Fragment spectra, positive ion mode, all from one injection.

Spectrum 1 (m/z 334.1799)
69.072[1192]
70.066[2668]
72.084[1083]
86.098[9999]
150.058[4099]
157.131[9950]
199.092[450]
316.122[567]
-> Ion formula probably C14H28N3O4S+. This scan alone may not settle the call. Some main peaks are unassigned, so the spectrum may be mixed. RT = 5.3 min

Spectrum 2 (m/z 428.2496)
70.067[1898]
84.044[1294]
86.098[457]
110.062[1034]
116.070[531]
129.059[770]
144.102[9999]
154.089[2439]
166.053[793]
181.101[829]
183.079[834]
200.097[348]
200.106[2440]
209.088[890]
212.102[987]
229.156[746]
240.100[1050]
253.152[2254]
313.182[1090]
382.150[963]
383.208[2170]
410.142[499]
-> Fragments with one fitting formula: 116.070 C5H10NO2+, 84.044 C4H6NO+. RT = 5.3 min

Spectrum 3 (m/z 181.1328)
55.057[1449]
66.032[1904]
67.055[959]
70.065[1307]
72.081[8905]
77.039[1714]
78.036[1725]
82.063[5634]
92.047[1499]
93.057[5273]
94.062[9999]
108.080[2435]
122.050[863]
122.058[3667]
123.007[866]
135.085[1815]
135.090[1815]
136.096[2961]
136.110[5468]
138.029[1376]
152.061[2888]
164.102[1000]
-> The ion is C10H17N2O+. This scan alone may not settle the call. Some main peaks are unassigned, so the spectrum may be mixed. RT = 5.3 min

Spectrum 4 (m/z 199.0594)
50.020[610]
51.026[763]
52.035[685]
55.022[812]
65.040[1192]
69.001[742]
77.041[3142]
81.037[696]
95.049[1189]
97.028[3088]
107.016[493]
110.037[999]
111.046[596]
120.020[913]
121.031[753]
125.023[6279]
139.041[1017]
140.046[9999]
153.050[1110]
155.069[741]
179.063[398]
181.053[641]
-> Tentatively Syringic acid, COc1cc(C(=O)O)cc(OC)c1O (C9H10O5, [M+H]+). This scan alone may not settle the call. RT = 5.3 min.
Annotated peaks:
- 95.049 C6H7O+ (C3H4O4 lost)
- 97.028 C5H5O2+ (C4H6O3 lost)
- 125.023 C6H5O3+ (C3H6O2 lost)
- 140.046 C7H8O3+•
Possible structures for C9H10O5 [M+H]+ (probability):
- 52% Syringic acid, COc1cc(C(=O)O)cc(OC)c1O
- 15% 3-Hydroxy-4,5-dimethoxybenzoic acid, COc1cc(C(=O)O)cc(O)c1OC
- 33% not listed

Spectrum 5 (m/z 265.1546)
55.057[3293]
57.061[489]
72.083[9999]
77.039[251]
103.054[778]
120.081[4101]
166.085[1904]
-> Ion formula probably C14H21N2O3+. This spectrum alone may not be enough to confirm it. Some main peaks are unassigned, so the spectrum may be mixed. RT = 5.3 min

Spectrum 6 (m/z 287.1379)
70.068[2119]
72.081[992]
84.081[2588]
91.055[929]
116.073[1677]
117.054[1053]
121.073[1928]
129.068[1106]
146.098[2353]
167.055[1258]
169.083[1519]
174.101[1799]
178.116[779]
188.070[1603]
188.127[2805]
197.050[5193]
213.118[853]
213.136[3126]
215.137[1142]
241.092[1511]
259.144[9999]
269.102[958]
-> Ion C16H19N2O3+, likely [M+H]+ of C16H18N2O3; structure open. RT = 5.3 min

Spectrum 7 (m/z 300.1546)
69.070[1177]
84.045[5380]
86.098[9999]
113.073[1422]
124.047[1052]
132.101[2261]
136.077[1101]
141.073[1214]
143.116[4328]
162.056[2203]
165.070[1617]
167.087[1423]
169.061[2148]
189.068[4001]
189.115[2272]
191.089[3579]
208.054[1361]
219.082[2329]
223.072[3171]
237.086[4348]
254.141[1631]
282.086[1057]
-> Ion formula probably C13H22N3O5+. RT = 5.3 min

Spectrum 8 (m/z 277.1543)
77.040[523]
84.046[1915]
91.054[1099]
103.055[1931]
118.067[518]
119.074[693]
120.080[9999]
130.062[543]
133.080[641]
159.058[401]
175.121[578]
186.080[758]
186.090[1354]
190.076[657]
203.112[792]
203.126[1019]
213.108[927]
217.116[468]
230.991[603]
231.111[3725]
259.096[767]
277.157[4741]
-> Ion formula probably C15H21N2O3+. This scan alone may not settle the call. RT = 5.3 min

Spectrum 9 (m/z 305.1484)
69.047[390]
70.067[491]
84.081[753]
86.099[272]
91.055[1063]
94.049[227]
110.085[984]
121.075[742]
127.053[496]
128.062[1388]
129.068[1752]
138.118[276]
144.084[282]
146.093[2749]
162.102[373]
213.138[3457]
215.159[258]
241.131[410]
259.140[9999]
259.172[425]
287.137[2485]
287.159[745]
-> Ion formula probably C16H21N2O4+. RT = 5.3 min

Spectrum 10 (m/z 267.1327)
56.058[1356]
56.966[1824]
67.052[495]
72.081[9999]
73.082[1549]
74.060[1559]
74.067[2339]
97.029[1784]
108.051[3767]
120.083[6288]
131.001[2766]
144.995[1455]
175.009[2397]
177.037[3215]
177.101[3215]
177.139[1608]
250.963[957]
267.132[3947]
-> Ion formula probably C13H19N2O4+. This spectrum alone may not be enough to confirm it. RT = 5.3 min

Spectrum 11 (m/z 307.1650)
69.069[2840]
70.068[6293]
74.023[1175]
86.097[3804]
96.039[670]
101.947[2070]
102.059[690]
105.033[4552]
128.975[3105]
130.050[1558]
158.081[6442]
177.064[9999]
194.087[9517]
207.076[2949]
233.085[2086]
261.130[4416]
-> Fragments with one fitting formula: 130.050 C5H8NO3+, 86.097 C5H12N+, 69.069 C5H9+. Commonly read as 86.097 (leucine or isoleucine immonium), though other structures fit. RT = 5.3 min

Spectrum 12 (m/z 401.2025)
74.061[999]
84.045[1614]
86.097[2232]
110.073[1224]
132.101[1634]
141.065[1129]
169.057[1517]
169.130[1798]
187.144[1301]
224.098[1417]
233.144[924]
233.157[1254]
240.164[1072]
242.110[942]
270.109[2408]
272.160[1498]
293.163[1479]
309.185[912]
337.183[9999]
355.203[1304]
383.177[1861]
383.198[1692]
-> Ion C17H29N4O7+, likely [M+H]+ of C17H28N4O7; structure open. This scan alone may not settle the call. RT = 5.3 min.
Annotated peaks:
- 74.061 C3H8NO+
- 84.045 C4H6NO+
- 86.097 C5H12N+
- 187.144 C9H19N2O2+
- 270.109 C11H16N3O5+ (C6H13NO2 lost)
- 272.160 C12H22N3O4+ (C5H7NO3 lost)

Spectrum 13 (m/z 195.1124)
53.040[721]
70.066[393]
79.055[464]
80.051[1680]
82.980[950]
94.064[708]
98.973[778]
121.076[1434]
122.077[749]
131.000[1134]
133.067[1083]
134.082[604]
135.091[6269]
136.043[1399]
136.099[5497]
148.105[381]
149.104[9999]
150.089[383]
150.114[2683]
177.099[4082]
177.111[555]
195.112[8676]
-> The ion is C10H15N2O2+. This scan alone may not settle the call. RT = 5.3 min

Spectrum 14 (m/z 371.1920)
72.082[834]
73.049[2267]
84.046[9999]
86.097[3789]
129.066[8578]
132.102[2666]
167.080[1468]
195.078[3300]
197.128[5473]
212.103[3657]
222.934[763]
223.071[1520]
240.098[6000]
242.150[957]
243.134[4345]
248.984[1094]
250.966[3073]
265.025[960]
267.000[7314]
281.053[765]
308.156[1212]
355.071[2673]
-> Ion C16H27N4O6+, likely [M+H]+ of C16H26N4O6; structure open. RT = 5.3 min.
Annotated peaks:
- 86.097 C5H12N+
- 129.066 C5H9N2O2+
- 132.102 C6H14NO2+
- 195.078 C9H11N2O3+ (C7H16N2O3 lost)
- 197.128 C10H17N2O2+ (C6H10N2O4 lost)
- 212.103 C9H14N3O3+ (C7H13NO3 lost)
- 223.071 C10H11N2O4+ (C6H16N2O2 lost)
- 240.098 C10H14N3O4+ (C6H13NO2 lost)
- 242.150 C11H20N3O3+ (C5H7NO3 lost)
- 243.134 C11H19N2O4+ (C5H8N2O2 lost)
Possible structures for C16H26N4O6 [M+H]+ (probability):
- 9% CC(C)CC(NC(=O)C(CCC(N)=O)NC(=O)C1CCC(=O)N1)C(=O)O (in silico)
- 3% CCC(C)C(NC(=O)C(CCC(N)=O)NC(=O)C1CCC(=O)N1)C(=O)O (in silico)
- 88% not listed

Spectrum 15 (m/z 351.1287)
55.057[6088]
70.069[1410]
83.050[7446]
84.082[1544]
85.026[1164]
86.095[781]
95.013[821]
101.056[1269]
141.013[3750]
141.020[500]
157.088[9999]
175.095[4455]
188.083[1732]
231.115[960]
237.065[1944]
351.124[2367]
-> Fragments with one fitting formula: 95.013 C5H3O2+, 83.050 C5H7O+. RT = 5.3 min

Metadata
Source given for the study: vinegar
Instrument: Agilent 5977B,  TripleTOF5600
Material: commercial vinegar
Study: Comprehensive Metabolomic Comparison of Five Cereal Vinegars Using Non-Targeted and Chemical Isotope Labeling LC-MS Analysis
Keywords: GC-MS, LC-MS
MassIVE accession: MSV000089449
